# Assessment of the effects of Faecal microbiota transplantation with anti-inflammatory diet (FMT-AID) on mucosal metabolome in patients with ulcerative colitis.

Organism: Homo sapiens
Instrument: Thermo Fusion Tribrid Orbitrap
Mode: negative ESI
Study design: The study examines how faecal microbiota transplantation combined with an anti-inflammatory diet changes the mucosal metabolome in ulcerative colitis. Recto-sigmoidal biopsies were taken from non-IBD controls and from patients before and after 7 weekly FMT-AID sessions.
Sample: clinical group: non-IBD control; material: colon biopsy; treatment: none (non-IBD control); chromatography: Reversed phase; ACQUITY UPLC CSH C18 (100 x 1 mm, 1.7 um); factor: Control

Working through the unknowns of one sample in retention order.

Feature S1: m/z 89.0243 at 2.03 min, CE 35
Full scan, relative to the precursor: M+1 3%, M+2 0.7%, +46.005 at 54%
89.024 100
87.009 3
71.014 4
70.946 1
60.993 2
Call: [M-H]- of C3H6O3, probably Lactic acid, CC(O)C(=O)O.
Chance of each structure for C3H6O3 [M-H]-: Lactic acid, CC(O)C(=O)O, p=0.86 | Dihydroxyacetone, O=C(CO)CO, p=0.06 | none of these, p=0.08
Annotated peaks: m/z 60.993 CHO3- (loss of C2H4) | m/z 71.014 C3H3O2- (loss of H2O) | m/z 89.024 C3H5O3- (precursor)

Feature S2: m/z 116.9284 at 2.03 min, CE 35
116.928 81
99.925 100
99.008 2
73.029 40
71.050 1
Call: Reads as inorganic or metal-containing ion. This scan alone may not settle the call.

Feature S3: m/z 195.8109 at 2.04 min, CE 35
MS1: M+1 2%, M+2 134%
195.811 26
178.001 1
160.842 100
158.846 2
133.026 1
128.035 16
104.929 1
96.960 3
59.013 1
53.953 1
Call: Reads as inorganic or metal-containing ion.

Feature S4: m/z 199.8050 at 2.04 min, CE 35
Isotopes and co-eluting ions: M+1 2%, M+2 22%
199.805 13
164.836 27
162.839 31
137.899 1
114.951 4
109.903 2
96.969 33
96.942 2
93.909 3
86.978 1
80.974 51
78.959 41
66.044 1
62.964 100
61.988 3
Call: Reads as inorganic or metal-containing ion.

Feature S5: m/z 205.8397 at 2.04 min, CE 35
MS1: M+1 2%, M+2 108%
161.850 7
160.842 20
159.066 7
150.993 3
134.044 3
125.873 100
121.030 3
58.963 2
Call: Reads as inorganic or metal-containing ion.

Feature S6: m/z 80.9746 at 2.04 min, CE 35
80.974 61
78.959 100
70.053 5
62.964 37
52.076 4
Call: Ion formula H2O3P-; adduct and structure open. May be an in-source fragment.

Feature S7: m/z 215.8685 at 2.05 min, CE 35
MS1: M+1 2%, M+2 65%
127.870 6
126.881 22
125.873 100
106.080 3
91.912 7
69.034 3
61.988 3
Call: Reads as inorganic or metal-containing ion.

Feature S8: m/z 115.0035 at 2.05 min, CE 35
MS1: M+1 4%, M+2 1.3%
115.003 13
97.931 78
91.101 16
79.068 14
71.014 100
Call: Tentative composition C4H3O4-.

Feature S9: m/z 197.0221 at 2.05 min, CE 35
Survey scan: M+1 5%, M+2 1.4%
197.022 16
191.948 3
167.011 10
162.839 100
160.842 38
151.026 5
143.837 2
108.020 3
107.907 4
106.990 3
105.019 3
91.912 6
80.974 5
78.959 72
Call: Reads as inorganic or metal-containing ion.

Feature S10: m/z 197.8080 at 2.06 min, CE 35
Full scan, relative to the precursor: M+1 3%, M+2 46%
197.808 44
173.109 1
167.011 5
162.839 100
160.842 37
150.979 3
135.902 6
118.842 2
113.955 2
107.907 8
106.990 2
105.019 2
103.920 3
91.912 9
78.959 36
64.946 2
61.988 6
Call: Reads as inorganic or metal-containing ion.

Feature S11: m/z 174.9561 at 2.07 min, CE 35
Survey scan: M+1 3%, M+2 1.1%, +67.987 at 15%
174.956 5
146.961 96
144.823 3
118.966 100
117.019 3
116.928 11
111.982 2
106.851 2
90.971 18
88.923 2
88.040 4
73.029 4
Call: Probably not a sample metabolite as such: calcium adduct ion, CaC3H3O6-.

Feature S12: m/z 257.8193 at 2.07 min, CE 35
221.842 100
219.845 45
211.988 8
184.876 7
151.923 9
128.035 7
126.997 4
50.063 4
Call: Reads as inorganic or metal-containing ion.

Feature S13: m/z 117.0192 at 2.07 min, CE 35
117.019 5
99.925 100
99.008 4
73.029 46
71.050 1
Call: Ion formula C4H5O4-; adduct and structure open. The spectrum may be mixed.

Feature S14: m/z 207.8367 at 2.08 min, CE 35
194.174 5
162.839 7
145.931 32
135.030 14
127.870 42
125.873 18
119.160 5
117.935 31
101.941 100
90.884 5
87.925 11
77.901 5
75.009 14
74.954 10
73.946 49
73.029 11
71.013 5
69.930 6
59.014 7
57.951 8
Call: Reads as inorganic or metal-containing ion. The spectrum may be mixed.

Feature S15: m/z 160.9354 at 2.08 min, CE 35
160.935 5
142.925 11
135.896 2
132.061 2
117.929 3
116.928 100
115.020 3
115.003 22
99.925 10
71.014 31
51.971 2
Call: Probably not a sample metabolite as such: iron adduct ion, FeCH3N3OS-.

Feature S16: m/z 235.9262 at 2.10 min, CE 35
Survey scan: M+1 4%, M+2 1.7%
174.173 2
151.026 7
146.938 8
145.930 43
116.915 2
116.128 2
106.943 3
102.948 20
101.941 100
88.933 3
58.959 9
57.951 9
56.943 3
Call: Reads as inorganic or metal-containing ion.

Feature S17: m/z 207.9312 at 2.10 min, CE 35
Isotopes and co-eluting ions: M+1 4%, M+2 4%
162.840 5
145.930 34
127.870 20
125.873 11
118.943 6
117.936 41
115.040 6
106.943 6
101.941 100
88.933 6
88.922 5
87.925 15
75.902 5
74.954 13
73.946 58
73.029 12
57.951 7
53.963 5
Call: Reads as inorganic or metal-containing ion.

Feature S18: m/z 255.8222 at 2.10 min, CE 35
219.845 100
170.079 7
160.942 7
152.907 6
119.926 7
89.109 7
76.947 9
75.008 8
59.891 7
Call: Reads as inorganic or metal-containing ion.

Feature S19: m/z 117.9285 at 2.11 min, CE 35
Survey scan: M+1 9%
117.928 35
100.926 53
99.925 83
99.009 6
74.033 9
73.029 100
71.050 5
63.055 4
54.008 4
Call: Reads as inorganic or metal-containing ion. This scan alone may not settle the call.
